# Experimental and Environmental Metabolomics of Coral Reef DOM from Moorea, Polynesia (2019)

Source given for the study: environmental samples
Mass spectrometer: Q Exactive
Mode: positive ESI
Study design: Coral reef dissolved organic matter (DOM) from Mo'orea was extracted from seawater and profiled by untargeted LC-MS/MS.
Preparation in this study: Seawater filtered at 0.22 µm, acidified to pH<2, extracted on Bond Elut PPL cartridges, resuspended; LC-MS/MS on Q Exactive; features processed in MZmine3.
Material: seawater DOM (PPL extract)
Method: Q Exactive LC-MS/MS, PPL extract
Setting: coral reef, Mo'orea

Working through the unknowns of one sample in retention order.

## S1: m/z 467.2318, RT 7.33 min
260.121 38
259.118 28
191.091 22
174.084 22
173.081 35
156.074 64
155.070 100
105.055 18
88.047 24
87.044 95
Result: Likely formula C20H32O11 ([M+NH4]+, ion C20H36NO11+). Likely class: Carboxylic acids and derivatives. The selected precursor is its M+1 isotope peak.

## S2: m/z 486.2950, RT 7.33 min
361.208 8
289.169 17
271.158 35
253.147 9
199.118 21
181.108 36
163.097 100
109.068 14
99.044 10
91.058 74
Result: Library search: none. No formula scored well. Low-mass fragments fit 99.044 C5H7O2+.

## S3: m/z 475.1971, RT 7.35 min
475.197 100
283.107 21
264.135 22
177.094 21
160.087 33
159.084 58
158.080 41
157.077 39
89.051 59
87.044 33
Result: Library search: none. No formula scored well. Low-mass fragments fit 160.087 C9H10N3+, 87.044 C4H7O2+.

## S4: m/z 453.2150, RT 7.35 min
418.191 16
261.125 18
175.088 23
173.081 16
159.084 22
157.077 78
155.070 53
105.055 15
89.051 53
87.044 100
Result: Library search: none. No formula scored well. Low-mass fragments fit 173.081 C8H13O4+, 155.070 C8H11O3+, 105.055 C4H9O3+, 87.044 C4H7O2+.

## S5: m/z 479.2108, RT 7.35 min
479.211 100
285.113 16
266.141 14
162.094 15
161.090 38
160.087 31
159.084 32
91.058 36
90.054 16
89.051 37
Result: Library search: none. No formula scored well. Low-mass fragments fit 160.087 C9H10N3+.

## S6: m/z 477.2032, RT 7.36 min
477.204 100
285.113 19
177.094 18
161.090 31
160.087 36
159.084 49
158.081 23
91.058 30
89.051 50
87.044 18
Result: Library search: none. No formula scored well. Low-mass fragments fit 160.087 C9H10N3+, 87.044 C4H7O2+.

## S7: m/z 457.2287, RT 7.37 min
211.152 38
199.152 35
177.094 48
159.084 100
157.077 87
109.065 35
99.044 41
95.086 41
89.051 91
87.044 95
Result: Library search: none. No formula scored well. Low-mass fragments fit 109.065 C7H9O+, 99.044 C5H7O2+, 95.086 C7H11+, 87.044 C4H7O2+.

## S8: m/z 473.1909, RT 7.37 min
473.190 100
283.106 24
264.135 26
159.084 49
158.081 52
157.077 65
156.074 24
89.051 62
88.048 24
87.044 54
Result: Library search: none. No formula scored well. Low-mass fragments fit 87.044 C4H7O2+.
